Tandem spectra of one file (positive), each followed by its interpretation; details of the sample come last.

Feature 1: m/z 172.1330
mz 67.0548; h 40.3; annotation C5H7+ (loss of C4H11NO2),
mz 72.0451; h 8.8,
mz 81.0704; h 3.7,
mz 83.0860; h 5.0; annotation C6H11+ (loss of C3H7NO2),
mz 86.0971; h 4.0,
mz 89.0714; h 12.8,
mz 89.9404; h 3.8,
mz 90.9036; h 28.9,
mz 95.0858; h 9.8; annotation C7H11+ (loss of C2H7NO2),
mz 100.1124; h 95.9,
mz 101.1158; h 8.9,
mz 109.1014; h 53.7; annotation C8H13+ (loss of CH5NO2),
mz 110.1047; h 5.0,
mz 128.1433; h 29.8,
mz 130.0612; h 7.3,
mz 130.9662; h 11.4,
mz 131.9297; h 51.9,
mz 137.0960; h 4.9; annotation C9H13O+ (loss of H2O + NH3),
mz 148.9767; h 10.9,
mz 149.9402; h 100.0,
mz 155.1066; h 8.7; annotation C9H15O2+ (loss of NH3),
mz 167.9507; h 4.4
Interpretation: Ion formula C9H18NO2+; adduct and structure open. RT = 6.0 min

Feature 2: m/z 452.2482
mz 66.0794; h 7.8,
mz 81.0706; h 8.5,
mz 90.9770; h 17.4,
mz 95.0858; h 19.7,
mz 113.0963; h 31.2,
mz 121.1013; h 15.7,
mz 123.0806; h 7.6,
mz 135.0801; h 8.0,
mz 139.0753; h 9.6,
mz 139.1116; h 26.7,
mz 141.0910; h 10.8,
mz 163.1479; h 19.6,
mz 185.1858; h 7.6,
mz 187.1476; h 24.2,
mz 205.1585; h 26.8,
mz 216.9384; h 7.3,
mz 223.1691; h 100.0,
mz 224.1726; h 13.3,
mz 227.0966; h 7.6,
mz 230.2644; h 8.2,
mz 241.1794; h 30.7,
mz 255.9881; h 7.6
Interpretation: Ranked ion formulas (unconfirmed): C20H38NO10+ (score 0.70, explains 68%). The first would be C20H34O10 as [M+NH4]+. Under C20H38NO10+: fragments: 241.1794 C14H25O3+, 223.1691 C14H23O2+, 205.1585 C14H21O+, 187.1476 C14H19+, 163.1479 C12H19+, 141.0910 C8H13O2+, 139.1116 C9H15O+, 139.0753 C8H11O2+, 135.0801 C9H11O+, 123.0806 C8H11O+, 121.1013 C9H13+, 113.0963 C7H13O+, 95.0858 C7H11+, 81.0706 C6H9+. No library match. RT = 3.4 min

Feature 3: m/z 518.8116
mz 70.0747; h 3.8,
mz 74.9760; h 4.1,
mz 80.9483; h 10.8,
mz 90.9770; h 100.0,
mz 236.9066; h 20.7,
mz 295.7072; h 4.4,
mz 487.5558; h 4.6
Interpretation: Reads as inorganic or metal-containing ion. RT = 6.0 min

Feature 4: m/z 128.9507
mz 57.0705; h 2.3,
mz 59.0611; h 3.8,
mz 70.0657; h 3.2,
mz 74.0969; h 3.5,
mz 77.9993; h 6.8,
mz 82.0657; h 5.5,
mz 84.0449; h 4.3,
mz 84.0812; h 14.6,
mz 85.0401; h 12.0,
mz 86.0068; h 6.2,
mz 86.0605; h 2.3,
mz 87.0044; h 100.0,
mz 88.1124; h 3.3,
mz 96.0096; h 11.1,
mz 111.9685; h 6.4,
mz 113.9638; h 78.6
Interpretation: No formula scored well. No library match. RT = 6.4 min

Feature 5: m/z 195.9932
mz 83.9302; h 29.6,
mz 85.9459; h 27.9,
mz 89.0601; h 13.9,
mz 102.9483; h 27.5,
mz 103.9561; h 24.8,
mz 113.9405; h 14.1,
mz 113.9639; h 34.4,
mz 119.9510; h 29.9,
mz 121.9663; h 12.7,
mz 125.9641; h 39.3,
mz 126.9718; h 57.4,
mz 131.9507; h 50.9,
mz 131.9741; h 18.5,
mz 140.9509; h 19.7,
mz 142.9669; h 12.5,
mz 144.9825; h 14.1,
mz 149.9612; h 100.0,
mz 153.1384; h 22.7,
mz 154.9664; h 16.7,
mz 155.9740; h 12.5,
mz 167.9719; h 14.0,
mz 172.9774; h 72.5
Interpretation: Reads as inorganic or metal-containing ion. RT = 6.8 min

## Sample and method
Organism or sample type: Homo sapiens
Acquired on: Q Exactive
Study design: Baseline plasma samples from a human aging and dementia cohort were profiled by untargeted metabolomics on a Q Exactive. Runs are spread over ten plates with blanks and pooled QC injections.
Sample: material: blood plasma
Project: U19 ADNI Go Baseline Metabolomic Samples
Tags: plasma
